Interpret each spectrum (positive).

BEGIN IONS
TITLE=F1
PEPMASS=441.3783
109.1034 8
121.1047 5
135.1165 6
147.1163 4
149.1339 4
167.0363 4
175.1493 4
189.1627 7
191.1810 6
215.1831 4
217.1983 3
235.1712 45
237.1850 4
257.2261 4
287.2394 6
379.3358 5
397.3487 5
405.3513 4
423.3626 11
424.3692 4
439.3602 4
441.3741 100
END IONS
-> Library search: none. No formula scored well. By mass alone: 149.1339 C11H17+. Eluted at 11.5 min.

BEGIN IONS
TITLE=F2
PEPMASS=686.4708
149.0599 5 C9H9O2+
205.1245 3
219.1747 8 C15H23O+
279.1238 37 C15H19O5+
280.1281 6
335.1845 10 C19H27O5+
445.1845 100 C24H29O8+
445.2489 6
446.1864 26
447.1880 4
501.2473 48 C28H37O8+ (C12H27N lost)
502.2530 17
503.2506 3
557.3070 23 C32H45O8+ (C8H19N lost)
558.3112 9
559.3182 3
END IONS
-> Ion formula probably C40H64NO8+. A better scan would help confirm this. Eluted at 12.0 min.
Structure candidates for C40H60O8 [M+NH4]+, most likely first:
  CC(C)(C)c1cc(CCC(=O)OCC2(COC(=O)CCc3cc(C(C)(C)C)c(O)c(C(C)(C)C)c3)COCOC2)cc(C(C)(C)C)c1O (in silico) (0.08)
  CC(COC=O)(COC(=O)CCc1cc(C(C)(C)C)c(O)c(C(C)(C)C)c1)COC(=O)CCc1cc(C(C)(C)C)c(O)c(C(C)(C)C)c1 (0.06)
  none of these (0.86)

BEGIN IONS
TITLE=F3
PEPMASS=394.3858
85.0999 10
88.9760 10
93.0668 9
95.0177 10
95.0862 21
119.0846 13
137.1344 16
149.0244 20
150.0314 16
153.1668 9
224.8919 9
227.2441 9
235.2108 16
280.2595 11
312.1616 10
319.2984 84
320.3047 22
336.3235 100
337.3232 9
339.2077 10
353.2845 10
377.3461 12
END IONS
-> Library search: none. No formula scored well. By mass alone: 95.0862 C7H11+, 85.0999 C6H13+. Eluted at 10.7 min.

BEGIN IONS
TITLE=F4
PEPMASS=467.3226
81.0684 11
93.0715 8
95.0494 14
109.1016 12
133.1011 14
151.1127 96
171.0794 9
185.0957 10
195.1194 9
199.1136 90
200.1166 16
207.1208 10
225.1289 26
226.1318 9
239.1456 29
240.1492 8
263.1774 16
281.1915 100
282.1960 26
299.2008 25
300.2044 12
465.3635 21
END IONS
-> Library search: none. No formula scored well. By mass alone: 109.1016 C8H13+, 93.0715 C7H9+. Eluted at 10.6 min.

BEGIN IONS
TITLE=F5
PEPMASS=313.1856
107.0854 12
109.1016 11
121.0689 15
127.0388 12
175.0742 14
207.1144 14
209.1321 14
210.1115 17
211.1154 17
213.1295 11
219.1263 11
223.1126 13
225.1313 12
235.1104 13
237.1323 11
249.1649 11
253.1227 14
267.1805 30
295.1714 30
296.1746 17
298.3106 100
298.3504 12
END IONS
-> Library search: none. No formula scored well. Mass differences fit CH2O2 to 267.1805. By mass alone: 109.1016 C8H13+. Eluted at 11.8 min.

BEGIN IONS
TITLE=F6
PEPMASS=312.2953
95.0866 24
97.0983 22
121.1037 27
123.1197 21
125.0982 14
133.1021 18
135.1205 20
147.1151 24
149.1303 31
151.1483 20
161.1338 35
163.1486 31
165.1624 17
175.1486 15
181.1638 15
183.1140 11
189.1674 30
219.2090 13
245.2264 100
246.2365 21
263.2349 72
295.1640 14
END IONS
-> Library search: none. No formula scored well. By mass alone: 95.0866 C7H11+. Eluted at 12.1 min.

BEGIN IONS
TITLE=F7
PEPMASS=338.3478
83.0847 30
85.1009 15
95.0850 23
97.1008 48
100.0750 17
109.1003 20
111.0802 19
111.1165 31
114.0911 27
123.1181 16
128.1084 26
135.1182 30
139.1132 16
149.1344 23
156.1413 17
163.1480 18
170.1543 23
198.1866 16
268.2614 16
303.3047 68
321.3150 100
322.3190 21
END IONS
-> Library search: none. No formula scored well. By mass alone: 135.1182 C10H15+, 128.1084 C7H14NO+, 123.1181 C9H15+, 111.1165 C8H15+, 97.1008 C7H13+, 85.1009 C6H13+, 83.0847 C6H11+. Eluted at 12.3 min.

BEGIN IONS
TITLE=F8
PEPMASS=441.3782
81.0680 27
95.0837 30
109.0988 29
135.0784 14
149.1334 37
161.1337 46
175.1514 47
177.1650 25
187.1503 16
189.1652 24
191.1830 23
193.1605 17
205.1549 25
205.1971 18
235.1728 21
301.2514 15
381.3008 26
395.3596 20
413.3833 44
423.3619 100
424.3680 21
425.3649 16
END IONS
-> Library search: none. No formula scored well. Mass differences fit CO to 413.3833. By mass alone: 149.1334 C11H17+. Eluted at 10.5 min.

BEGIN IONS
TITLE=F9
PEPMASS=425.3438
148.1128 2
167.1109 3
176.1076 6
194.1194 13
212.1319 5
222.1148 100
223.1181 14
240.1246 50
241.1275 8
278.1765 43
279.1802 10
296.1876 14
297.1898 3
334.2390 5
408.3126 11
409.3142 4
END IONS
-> Ion formula probably C29H45O2+. A better scan would help confirm this. Much of the strong signal is not assigned to this ion. Eluted at 9.9 min.

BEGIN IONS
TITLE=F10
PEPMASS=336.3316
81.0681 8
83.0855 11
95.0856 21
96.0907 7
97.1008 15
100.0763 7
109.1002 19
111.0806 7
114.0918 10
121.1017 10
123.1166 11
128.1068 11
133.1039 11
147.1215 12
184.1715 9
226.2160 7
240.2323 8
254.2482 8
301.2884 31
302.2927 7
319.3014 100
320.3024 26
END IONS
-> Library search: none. No formula scored well. By mass alone: 121.1017 C9H13+, 97.1008 C7H13+, 83.0855 C6H11+. Eluted at 10.8 min.

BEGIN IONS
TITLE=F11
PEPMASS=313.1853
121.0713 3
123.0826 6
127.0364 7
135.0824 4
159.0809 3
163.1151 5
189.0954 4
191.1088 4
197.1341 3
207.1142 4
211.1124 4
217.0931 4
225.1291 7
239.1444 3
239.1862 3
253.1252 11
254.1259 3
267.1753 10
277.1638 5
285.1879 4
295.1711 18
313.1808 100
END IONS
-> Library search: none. No formula scored well. Mass differences fit CO to 285.1879, 2 H2O to 277.1638, C2H2O3 to 239.1862. Eluted at 11.0 min.

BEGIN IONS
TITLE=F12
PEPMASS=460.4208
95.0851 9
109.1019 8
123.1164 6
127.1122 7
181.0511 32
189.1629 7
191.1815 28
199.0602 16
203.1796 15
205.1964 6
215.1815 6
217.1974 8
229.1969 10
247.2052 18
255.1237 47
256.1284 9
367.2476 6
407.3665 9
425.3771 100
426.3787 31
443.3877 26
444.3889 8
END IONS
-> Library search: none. No formula scored well. By mass alone: 109.1019 C8H13+. Eluted at 12.1 min.

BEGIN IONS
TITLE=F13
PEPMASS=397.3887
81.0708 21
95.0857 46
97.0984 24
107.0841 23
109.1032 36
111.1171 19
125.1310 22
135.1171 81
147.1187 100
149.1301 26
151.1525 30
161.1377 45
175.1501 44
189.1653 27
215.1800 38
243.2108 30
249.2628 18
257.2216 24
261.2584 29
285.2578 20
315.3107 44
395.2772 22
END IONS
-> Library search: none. No formula scored well. By mass alone: 135.1171 C10H15+, 125.1310 C9H17+, 111.1171 C8H15+, 81.0708 C6H9+. Eluted at 11.9 min.

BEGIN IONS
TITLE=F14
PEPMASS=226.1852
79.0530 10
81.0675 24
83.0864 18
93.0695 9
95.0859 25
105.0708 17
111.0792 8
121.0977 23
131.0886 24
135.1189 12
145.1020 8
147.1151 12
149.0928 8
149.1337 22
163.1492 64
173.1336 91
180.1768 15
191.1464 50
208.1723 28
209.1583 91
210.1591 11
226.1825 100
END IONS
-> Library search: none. No formula scored well. Mass differences fit NH3 to 209.1583, H2O + NH3 to 191.1464. Eluted at 9.3 min.

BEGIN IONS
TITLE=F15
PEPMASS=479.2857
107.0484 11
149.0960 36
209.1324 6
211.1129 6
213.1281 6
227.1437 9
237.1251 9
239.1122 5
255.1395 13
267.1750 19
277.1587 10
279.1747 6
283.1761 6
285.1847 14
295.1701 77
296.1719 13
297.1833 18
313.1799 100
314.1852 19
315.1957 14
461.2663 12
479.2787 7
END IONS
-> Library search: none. Candidate ion formulas, none certain: C29H39N2O4+ 0.11; C27H43O5S+ 0.09. Eluted at 8.3 min.

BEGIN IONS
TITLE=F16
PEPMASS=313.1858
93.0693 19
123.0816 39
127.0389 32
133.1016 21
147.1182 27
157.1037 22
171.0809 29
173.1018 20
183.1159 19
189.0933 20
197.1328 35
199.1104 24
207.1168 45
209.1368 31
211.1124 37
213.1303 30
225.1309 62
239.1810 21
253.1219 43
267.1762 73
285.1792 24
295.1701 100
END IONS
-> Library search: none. No formula scored well. Eluted at 9.1 min.

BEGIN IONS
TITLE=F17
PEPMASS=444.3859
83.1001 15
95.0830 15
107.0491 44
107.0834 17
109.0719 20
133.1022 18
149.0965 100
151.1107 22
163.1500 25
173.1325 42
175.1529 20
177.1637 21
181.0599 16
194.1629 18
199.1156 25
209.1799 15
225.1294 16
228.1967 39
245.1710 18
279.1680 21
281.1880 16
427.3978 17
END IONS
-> Ion formula probably C29H50NO2+. A better scan would help confirm this. Much of the strong signal is not assigned to this ion. Eluted at 9.7 min.

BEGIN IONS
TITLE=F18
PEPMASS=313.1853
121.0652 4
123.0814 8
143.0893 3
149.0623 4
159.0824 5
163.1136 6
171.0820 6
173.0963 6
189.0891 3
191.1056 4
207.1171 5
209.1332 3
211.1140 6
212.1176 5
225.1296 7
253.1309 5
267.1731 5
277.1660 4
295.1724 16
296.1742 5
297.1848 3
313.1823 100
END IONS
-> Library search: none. No formula scored well. Mass differences fit H2O to 295.1724, 2 H2O to 277.1660. Eluted at 9.9 min.

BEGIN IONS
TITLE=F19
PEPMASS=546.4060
139.0773 6
161.0614 3
167.0717 7 C9H11O3+
183.0659 5 C9H11O4+
185.0830 100
186.0857 10
203.0923 4
207.0678 4
225.0767 34 C11H13O5+
226.0800 6
245.1031 37 C11H17O6+
246.1058 5
281.1394 20 C15H21O5+
282.1452 4
297.2064 5 C17H29O4+
299.1488 4
355.2127 19
356.2142 6
357.2276 18 C19H33O6+ (C10H23NO2 lost)
467.3377 7 C27H47O6+ (C2H9NO2 lost)
468.3414 4
469.3503 6 C27H49O6+ (C2H7NO2 lost)
END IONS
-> Ion formula probably C29H56NO8+. A better scan would help confirm this. Eluted at 11.9 min.

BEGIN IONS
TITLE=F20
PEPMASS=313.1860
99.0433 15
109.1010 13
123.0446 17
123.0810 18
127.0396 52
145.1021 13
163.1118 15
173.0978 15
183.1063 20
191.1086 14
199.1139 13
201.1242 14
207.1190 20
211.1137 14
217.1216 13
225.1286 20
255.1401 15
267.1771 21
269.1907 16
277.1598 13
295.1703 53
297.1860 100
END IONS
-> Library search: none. Candidate ion formulas, none certain: C17H29O3S+ 0.41. Eluted at 8.7 min.

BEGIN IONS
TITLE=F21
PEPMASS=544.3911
139.0754 7 C8H11O2+
167.0722 11
183.0677 13
185.0825 100
207.0664 10 C11H11O4+
225.0773 65
226.0807 6
227.0920 7 C11H15O5+
245.1039 38
281.1411 41
282.1418 6
297.2092 7
299.1503 8
355.2124 37
356.2156 10
357.2286 13
411.2717 8
467.3372 23
468.3415 8
469.3509 6
482.3838 11
483.3850 5
END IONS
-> Ion formula probably C31H55NNaO5+. Another ion of the same compound would help confirm this. Eluted at 11.8 min.

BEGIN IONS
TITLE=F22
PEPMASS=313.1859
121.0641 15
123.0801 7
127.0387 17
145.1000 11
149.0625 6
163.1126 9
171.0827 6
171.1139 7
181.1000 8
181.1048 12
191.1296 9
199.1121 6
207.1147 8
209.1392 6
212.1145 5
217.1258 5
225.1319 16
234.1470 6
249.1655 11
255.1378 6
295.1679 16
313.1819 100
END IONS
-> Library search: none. No formula scored well. Eluted at 10.6 min.

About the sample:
Species: Euphorbia myrsinites
Mass spectrometer: Maxis II q-TOF
Preparation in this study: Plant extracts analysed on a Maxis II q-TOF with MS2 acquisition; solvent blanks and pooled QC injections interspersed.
Material: stem
Title: Various plant parts
Repository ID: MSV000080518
